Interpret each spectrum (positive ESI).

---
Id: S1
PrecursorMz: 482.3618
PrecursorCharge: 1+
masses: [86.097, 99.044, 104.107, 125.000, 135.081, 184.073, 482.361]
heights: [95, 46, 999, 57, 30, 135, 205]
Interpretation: Probably LPC O-16:0, C24H52NO6P, as [M+H]+. Elutes at 624 s.
Peak formulas, by exact mass: 482.361: C24H53NO6P+ (precursor); 184.073: C5H15NO4P+; 125.000: C2H6O4P+; 104.107: C5H14NO+; 99.044: C5H7O2+; 86.097: C5H12N+

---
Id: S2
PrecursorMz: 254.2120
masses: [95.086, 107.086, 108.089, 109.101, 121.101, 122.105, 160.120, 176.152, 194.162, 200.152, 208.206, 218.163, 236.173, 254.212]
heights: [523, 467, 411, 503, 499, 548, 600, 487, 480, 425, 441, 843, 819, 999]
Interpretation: Best ion formula, uncertain: C15H28NO2+. Much of the strong signal is not assigned to this ion. Elutes at 532 s.

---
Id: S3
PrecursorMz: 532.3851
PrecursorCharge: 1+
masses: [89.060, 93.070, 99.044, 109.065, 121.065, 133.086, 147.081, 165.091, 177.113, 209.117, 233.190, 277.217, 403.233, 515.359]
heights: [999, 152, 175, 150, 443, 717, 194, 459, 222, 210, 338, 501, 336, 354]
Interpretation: Tentatively CC(C)(C)CC(C)(C)c1ccc(OCCOCCOCCOCCOCCOCCOCCO)cc1 (C28H50O8, [M+NH4]+). Class: Benzene and substituted derivatives. Elutes at 625 s.
Candidates for C28H50O8 [M+NH4]+, with the chance of each: CC(C)(C)CC(C)(C)c1ccc(OCCOCCOCCOCCOCCOCCOCCO)cc1 (0.69); something else (0.31)
Peak formulas, by exact mass: 515.359: C28H51O8+ loss of NH3; 403.233: C20H35O8+ loss of C8H19N; 277.217: C18H29O2+; 233.190: C16H25O+; 209.117: C12H17O3+; 147.081: C10H11O+; 121.065: C8H9O+; 109.065: C7H9O+; 99.044: C5H7O2+; 93.070: C7H9+

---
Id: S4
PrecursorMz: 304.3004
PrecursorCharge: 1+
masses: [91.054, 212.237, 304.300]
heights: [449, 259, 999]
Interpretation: [M]+ of C21H38N: Benzododecinium, CCCCCCCCCCCC[N+](C)(C)Cc1ccccc1, or an isomer much like it. Class: Benzene and substituted derivatives. Elutes at 615 s.
Candidates for C21H38N [M]+, with the chance of each: Benzododecinium, CCCCCCCCCCCC[N+](C)(C)Cc1ccccc1 (0.97); something else (0.03)
Peak formulas, by exact mass: 304.300: C21H38N+ (precursor); 212.237: C14H30N+ loss of C7H8; 91.054: C7H7+

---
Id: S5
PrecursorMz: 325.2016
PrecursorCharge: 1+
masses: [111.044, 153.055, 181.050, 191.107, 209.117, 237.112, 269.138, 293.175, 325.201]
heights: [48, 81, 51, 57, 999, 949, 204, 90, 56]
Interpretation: Ion C18H29O5+, likely [M+H]+ of C18H28O5; structure open. Elutes at 607 s.
Peak formulas, by exact mass: 325.201: C18H29O5+ (precursor); 293.175: C17H25O4+ loss of CH4O; 269.138: C14H21O5+ loss of C4H8; 237.112: C13H17O4+ loss of C5H12O; 209.117: C12H17O3+ loss of C6H12O2; 191.107: C12H15O2+ loss of C6H14O3; 181.050: C9H9O4+ loss of C9H20O; 153.055: C8H9O3+ loss of C10H20O2; 111.044: C6H7O2+

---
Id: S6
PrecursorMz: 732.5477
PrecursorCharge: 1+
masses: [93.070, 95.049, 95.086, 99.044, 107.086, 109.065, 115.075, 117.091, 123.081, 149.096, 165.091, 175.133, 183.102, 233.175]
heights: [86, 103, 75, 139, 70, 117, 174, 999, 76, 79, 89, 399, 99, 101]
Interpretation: Tentatively PPG (12), CC(O)COC(C)COC(C)COC(C)COC(C)COC(C)COC(C)COC(C)COC(C)COC(C)COC(C)COC(C)CO (C36H74O13, [M+NH4]+). Class: Organooxygen compounds. A better scan would help confirm this. Elutes at 592 s.
Candidates for C36H74O13 [M+NH4]+, with the chance of each: PPG (12), CC(O)COC(C)COC(C)COC(C)COC(C)COC(C)COC(C)COC(C)COC(C)COC(C)COC(C)COC(C)CO (0.65); OCCCOCCCOCCCOCCCOCCCOCCCOCCCOCCCOCCCOCCCOCCCOCCCO (0.05); something else (0.30)
Peak formulas, by exact mass: 233.175: C12H25O4+; 183.102: C10H15O3+; 175.133: C9H19O3+; 117.091: C6H13O2+; 115.075: C6H11O2+; 109.065: C7H9O+; 107.086: C8H11+; 99.044: C5H7O2+; 95.086: C7H11+; 95.049: C6H7O+; 93.070: C7H9+

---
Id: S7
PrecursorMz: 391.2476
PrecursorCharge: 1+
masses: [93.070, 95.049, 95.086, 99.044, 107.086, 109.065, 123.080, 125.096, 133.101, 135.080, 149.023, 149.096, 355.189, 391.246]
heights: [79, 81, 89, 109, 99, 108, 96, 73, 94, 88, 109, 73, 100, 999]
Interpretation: Best ion formula, uncertain: C23H35O5+. Elutes at 586 s.
Peak formulas, by exact mass: 391.246: C23H35O5+ (precursor); 149.023: C8H5O3+; 109.065: C7H9O+; 107.086: C8H11+; 99.044: C5H7O2+; 95.086: C7H11+; 95.049: C6H7O+; 93.070: C7H9+

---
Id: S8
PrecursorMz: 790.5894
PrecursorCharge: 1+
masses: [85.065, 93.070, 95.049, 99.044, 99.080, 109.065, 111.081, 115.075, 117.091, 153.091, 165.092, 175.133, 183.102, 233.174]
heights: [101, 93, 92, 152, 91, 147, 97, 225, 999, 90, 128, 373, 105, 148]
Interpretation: [M+NH4]+ of C39H80O14, probably CC(O)COC(C)COC(C)COC(C)COC(C)COC(C)COC(C)COC(C)COC(C)COC(C)COC(C)COC(C)COC(C)CO. Class: Organooxygen compounds. A better scan would help confirm this. Elutes at 608 s.
Candidates for C39H80O14 [M+NH4]+, with the chance of each: CC(O)COC(C)COC(C)COC(C)COC(C)COC(C)COC(C)COC(C)COC(C)COC(C)COC(C)COC(C)COC(C)CO (0.71); something else (0.29)
Peak formulas, by exact mass: 233.174: C12H25O4+; 183.102: C10H15O3+; 175.133: C9H19O3+; 153.091: C9H13O2+; 117.091: C6H13O2+; 115.075: C6H11O2+; 111.081: C7H11O+; 109.065: C7H9O+; 99.080: C6H11O+; 99.044: C5H7O2+; 95.049: C6H7O+; 93.070: C7H9+; 85.065: C5H9O+

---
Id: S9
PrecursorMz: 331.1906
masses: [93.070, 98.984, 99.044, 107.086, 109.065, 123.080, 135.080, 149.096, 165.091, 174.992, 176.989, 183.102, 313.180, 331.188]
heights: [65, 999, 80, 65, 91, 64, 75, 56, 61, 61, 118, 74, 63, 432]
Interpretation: Best ion formula, uncertain: C20H27O4+. Much of the strong signal is not assigned to this ion. Elutes at 564 s.

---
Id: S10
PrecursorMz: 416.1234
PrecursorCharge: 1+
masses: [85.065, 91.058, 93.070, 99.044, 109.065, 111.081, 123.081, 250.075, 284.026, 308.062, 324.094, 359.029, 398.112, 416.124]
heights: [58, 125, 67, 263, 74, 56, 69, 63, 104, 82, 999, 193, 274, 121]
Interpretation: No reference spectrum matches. No formula scored well. Losses from the precursor: H2O to 398.112. Small ions: 111.081 C7H11O+, 109.065 C7H9O+, 99.044 C5H7O2+, 93.070 C7H9+, 85.065 C5H9O+. Elutes at 563 s.

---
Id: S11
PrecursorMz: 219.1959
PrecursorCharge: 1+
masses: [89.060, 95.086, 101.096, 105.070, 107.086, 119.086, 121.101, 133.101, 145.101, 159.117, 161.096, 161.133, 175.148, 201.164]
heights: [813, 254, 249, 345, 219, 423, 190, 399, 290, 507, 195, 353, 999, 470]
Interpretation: Ion C12H27O3+, likely [M+H]+ of C12H26O3; structure open. Elutes at 598 s.

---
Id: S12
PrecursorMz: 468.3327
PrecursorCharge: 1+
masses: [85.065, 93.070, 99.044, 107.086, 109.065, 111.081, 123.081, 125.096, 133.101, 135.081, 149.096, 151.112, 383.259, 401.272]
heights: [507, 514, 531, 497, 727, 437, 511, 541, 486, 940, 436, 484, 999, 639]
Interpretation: Best ion formula, uncertain: C26H46NO6+. Elutes at 618 s.
Peak formulas, by exact mass: 383.259: C25H35O3+ loss of CH11NO3; 151.112: C10H15O+; 111.081: C7H11O+; 109.065: C7H9O+; 107.086: C8H11+; 99.044: C5H7O2+; 93.070: C7H9+; 85.065: C5H9O+

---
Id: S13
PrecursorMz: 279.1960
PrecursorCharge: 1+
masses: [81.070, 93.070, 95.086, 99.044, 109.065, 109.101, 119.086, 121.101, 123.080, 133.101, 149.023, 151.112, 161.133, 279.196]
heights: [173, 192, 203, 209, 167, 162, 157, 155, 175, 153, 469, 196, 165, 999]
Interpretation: The ion is C17H27O3+. Elutes at 611 s.
Peak formulas, by exact mass: 279.196: C17H27O3+ (precursor); 161.133: C12H17+ loss of C5H10O3; 151.112: C10H15O+ loss of C7H12O2; 119.086: C9H11+ loss of C8H16O3; 109.101: C8H13+ loss of C9H14O3; 109.065: C7H9O+ loss of C10H18O2; 99.044: C5H7O2+ loss of C12H20O; 95.086: C7H11+ loss of C10H16O3; 93.070: C7H9+ loss of C10H18O3; 81.070: C6H9+ loss of C11H18O3

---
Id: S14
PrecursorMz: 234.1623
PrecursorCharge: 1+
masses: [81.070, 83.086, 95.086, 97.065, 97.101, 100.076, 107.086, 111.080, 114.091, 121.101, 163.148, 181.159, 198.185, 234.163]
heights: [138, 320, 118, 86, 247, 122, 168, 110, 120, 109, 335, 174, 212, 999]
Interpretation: Best ion formula, uncertain: C12H25ClNO+. Elutes at 591 s.
Peak formulas, by exact mass: 234.163: C12H25ClNO+ (precursor); 198.185: C12H24NO+ loss of HCl; 114.091: C6H12NO+ loss of C6H13Cl; 111.080: C7H11O+ loss of C5H14ClN; 107.086: C8H11+ loss of C4H14ClNO; 100.076: C5H10NO+ loss of C7H15Cl; 97.101: C7H13+ loss of C5H12ClNO; 97.065: C6H9O+ loss of C6H16ClN; 95.086: C7H11+ loss of C5H14ClNO; 83.086: C6H11+ loss of C6H14ClNO; 81.070: C6H9+ loss of C6H16ClNO

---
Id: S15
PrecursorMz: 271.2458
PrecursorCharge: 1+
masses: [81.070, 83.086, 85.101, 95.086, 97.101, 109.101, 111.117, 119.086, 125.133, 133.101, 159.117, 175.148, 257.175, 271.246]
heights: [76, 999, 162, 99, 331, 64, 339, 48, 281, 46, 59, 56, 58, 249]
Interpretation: Ion C17H35S+, likely [M+H]+ of C17H34S; structure open. Elutes at 598 s.
Peak formulas, by exact mass: 271.246: C17H35S+ (precursor); 125.133: C9H17+ loss of C8H18S; 111.117: C8H15+ loss of C9H20S; 109.101: C8H13+ loss of C9H22S; 97.101: C7H13+ loss of C10H22S; 95.086: C7H11+ loss of C10H24S; 85.101: C6H13+ loss of C11H22S; 83.086: C6H11+ loss of C11H24S; 81.070: C6H9+ loss of C11H26S

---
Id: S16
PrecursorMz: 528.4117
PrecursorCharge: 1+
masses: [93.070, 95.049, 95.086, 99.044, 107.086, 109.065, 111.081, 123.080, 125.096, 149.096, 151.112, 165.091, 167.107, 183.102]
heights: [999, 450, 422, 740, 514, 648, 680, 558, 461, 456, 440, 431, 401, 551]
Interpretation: Ion C26H58NO9+, likely [M+NH4]+ of C26H54O9; structure open. Class: Organooxygen compounds. A better scan would help confirm this. Elutes at 621 s.
Candidates for C26H54O9 [M+NH4]+, with the chance of each: CCCCCCCCCCOCCOCCOCCOCCOCCOCCOCCOCCO (0.42); CC(C)CCCCCCCOCCOCCOCCOCCOCCOCCOCCOCCO (0.04); something else (0.54)
Peak formulas, by exact mass: 183.102: C10H15O3+; 167.107: C10H15O2+; 151.112: C10H15O+; 111.081: C7H11O+; 109.065: C7H9O+; 107.086: C8H11+; 99.044: C5H7O2+; 95.086: C7H11+; 95.049: C6H7O+; 93.070: C7H9+

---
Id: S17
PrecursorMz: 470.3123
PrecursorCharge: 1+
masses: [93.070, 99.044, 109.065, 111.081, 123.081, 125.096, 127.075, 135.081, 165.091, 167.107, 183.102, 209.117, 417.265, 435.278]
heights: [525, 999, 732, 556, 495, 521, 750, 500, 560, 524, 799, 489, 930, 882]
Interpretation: Ion C25H44NO7+, likely [M+NH4]+ of C25H40O7; structure open. Elutes at 534 s.
Peak formulas, by exact mass: 417.265: C25H37O5+ loss of 2 H2O + NH3; 209.117: C12H17O3+; 183.102: C10H15O3+; 167.107: C10H15O2+; 111.081: C7H11O+; 109.065: C7H9O+; 99.044: C5H7O2+; 93.070: C7H9+

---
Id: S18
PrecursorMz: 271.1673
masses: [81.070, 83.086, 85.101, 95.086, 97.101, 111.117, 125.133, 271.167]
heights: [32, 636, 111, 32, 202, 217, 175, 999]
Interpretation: Best ion formula, uncertain: C16H24NaO2+. May be an in-source fragment. Elutes at 596 s.
Peak formulas, by exact mass: 271.167: C16H24NaO2+ (precursor); 125.133: C9H17+ loss of C7H7NaO2; 111.117: C8H15+ loss of C8H9NaO2; 97.101: C7H13+ loss of C9H11NaO2; 95.086: C7H11+ loss of C9H13NaO2; 85.101: C6H13+ loss of C10H11NaO2; 83.086: C6H11+ loss of C10H13NaO2; 81.070: C6H9+ loss of C10H15NaO2

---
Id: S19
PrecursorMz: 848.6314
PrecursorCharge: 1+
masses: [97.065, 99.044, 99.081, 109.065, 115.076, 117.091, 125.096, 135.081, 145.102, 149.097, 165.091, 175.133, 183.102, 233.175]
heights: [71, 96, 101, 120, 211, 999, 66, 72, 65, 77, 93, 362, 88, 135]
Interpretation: [M+NH4]+ of C42H86O15, probably CC(O)COC(C)COC(C)COC(C)COC(C)COC(C)COC(C)COC(C)COC(C)COC(C)COC(C)COC(C)COC(C)COC(C)CO. Class: Organooxygen compounds. A better scan would help confirm this. Elutes at 619 s.
Candidates for C42H86O15 [M+NH4]+, with the chance of each: CC(O)COC(C)COC(C)COC(C)COC(C)COC(C)COC(C)COC(C)COC(C)COC(C)COC(C)COC(C)COC(C)COC(C)CO (0.73); something else (0.27)
Peak formulas, by exact mass: 233.175: C12H25O4+; 183.102: C10H15O3+; 175.133: C9H19O3+; 117.091: C6H13O2+; 115.076: C6H11O2+; 109.065: C7H9O+; 99.081: C6H11O+; 99.044: C5H7O2+; 97.065: C6H9O+

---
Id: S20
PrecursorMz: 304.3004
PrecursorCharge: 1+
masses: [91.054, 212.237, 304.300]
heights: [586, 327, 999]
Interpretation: [M]+ of C21H38N: Benzododecinium, CCCCCCCCCCCC[N+](C)(C)Cc1ccccc1, or an isomer much like it. Class: Benzene and substituted derivatives. Elutes at 609 s.
Candidates for C21H38N [M]+, with the chance of each: Benzododecinium, CCCCCCCCCCCC[N+](C)(C)Cc1ccccc1 (0.97); something else (0.03)
Peak formulas, by exact mass: 304.300: C21H38N+ (precursor); 212.237: C14H30N+ loss of C7H8; 91.054: C7H7+

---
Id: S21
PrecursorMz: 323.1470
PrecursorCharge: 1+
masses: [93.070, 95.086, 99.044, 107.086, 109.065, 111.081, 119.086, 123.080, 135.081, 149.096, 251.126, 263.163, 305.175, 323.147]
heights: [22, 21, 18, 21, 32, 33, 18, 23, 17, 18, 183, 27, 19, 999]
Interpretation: Best ion formula, uncertain: C15H24NaO6+. Elutes at 564 s.
Peak formulas, by exact mass: 323.147: C15H24NaO6+ (precursor); 251.126: C12H20NaO4+ loss of C3H4O2; 119.086: C9H11+; 111.081: C7H11O+; 109.065: C7H9O+; 107.086: C8H11+; 99.044: C5H7O2+; 95.086: C7H11+; 93.070: C7H9+

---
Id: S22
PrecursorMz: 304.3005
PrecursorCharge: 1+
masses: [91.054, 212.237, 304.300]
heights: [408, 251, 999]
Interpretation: [M]+ of C21H38N: Benzododecinium, CCCCCCCCCCCC[N+](C)(C)Cc1ccccc1, or an isomer much like it. Class: Benzene and substituted derivatives. Elutes at 621 s.
Candidates for C21H38N [M]+, with the chance of each: Benzododecinium, CCCCCCCCCCCC[N+](C)(C)Cc1ccccc1 (0.97); something else (0.03)
Peak formulas, by exact mass: 304.300: C21H38N+ (precursor); 212.237: C14H30N+ loss of C7H8; 91.054: C7H7+

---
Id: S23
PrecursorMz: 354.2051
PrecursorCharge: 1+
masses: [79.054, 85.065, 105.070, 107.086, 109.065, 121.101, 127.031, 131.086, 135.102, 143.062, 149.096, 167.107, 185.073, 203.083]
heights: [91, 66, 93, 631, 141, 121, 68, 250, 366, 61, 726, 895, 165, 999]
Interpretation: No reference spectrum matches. No formula scored well. Small ions: 167.107 C10H15O2+, 135.102 C6H15O3+, 131.086 C10H11+, 109.065 C7H9O+, 107.086 C8H11+, 105.070 C8H9+, 85.065 C5H9O+, 79.054 C6H7+. Elutes at 539 s.

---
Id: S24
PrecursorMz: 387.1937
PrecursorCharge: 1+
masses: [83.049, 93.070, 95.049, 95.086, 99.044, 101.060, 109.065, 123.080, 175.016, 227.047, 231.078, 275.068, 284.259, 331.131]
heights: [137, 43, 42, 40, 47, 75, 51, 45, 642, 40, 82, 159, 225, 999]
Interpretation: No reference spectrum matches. Formula candidates: C19H32O6P+ (score 0.29, explains 92%). Losses from the precursor: C4H8 to 331.131. Small ions: 109.065 C7H9O+, 101.060 C5H9O2+, 83.049 C5H7O+. Elutes at 574 s.

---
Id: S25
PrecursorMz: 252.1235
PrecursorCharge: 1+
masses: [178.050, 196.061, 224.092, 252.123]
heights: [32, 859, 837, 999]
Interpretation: [M+H]+ of C13H17NO4, probably CCOC(=O)c1cc(C(=O)OCC)c(C)nc1C. Class: Pyridines and derivatives. Elutes at 542 s.
Candidates for C13H17NO4 [M+H]+, with the chance of each: CCOC(=O)c1cc(C(=O)OCC)c(C)nc1C (0.73); diethyl 2-ethylpyridine-3,5-dicarboxylate, CCOC(=O)c1cnc(CC)c(C(=O)OCC)c1 (0.08); something else (0.19)
Peak formulas, by exact mass: 252.123: C13H18NO4+ (precursor); 224.092: C11H14NO4+ loss of C2H4; 196.061: C9H10NO4+ loss of C4H8

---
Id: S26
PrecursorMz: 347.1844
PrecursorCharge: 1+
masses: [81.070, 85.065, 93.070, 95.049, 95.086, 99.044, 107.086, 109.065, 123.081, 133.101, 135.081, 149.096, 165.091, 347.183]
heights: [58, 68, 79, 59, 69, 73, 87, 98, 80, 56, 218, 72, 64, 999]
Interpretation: Best ion formula, uncertain: C18H28NaO5+. This ion alone may not settle the call. Elutes at 607 s.
Peak formulas, by exact mass: 347.183: C18H28NaO5+ (precursor); 109.065: C7H9O+; 107.086: C8H11+; 99.044: C5H7O2+; 95.086: C7H11+; 95.049: C6H7O+; 93.070: C7H9+; 85.065: C5H9O+; 81.070: C6H9+

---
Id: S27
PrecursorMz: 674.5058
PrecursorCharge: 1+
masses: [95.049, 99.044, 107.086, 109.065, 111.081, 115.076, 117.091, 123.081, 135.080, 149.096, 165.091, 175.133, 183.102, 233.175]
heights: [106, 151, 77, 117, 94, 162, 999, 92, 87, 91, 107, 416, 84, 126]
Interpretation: Tentatively PPG (11), CC(O)COC(C)COC(C)COC(C)COC(C)COC(C)COC(C)COC(C)COC(C)COC(C)COC(C)CO (C33H68O12, [M+NH4]+). Class: Organooxygen compounds. Elutes at 574 s.
Candidates for C33H68O12 [M+NH4]+, with the chance of each: PPG (11), CC(O)COC(C)COC(C)COC(C)COC(C)COC(C)COC(C)COC(C)COC(C)COC(C)COC(C)CO (0.66); something else (0.34)
Peak formulas, by exact mass: 233.175: C12H25O4+; 183.102: C10H15O3+; 175.133: C9H19O3+; 117.091: C6H13O2+; 115.076: C6H11O2+; 111.081: C7H11O+; 109.065: C7H9O+; 107.086: C8H11+; 99.044: C5H7O2+; 95.049: C6H7O+

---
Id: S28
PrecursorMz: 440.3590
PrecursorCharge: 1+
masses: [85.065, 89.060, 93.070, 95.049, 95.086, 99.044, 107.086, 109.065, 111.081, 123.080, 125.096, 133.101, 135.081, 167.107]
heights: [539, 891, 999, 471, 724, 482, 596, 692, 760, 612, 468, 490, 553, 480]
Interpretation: Tentatively CCCCCCCCCCOCCOCCOCCOCCOCCOCCO or a related isomer (C22H46O7, [M+NH4]+). Class: Organooxygen compounds. A better scan would help confirm this. Elutes at 619 s.
Candidates for C22H46O7 [M+NH4]+, with the chance of each: CCCCCCCCCCOCCOCCOCCOCCOCCOCCO (0.39); CC(C)CCCCCCCOCCOCCOCCOCCOCCOCCO (0.04); something else (0.57)
Peak formulas, by exact mass: 167.107: C10H15O2+; 111.081: C7H11O+; 109.065: C7H9O+; 107.086: C8H11+; 99.044: C5H7O2+; 95.086: C7H11+; 95.049: C6H7O+; 93.070: C7H9+; 89.060: C4H9O2+; 85.065: C5H9O+

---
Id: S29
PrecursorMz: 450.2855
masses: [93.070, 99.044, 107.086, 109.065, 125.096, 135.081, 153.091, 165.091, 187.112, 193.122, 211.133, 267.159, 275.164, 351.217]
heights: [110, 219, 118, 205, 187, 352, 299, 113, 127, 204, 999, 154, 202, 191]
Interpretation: Best ion formula, uncertain: C25H40NO6+. Elutes at 610 s.
Peak formulas, by exact mass: 351.217: C20H31O5+ loss of C5H9NO; 275.164: C17H23O3+ loss of C8H17NO3; 267.159: C15H23O4+ loss of C10H17NO2; 211.133: C12H19O3+; 193.122: C12H17O2+; 187.112: C13H15O+; 153.091: C9H13O2+; 109.065: C7H9O+; 107.086: C8H11+; 99.044: C5H7O2+; 93.070: C7H9+

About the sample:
MS platform: Q Exactive
Run type: blank
Title: DOM - Patagonia Fjord
Tags: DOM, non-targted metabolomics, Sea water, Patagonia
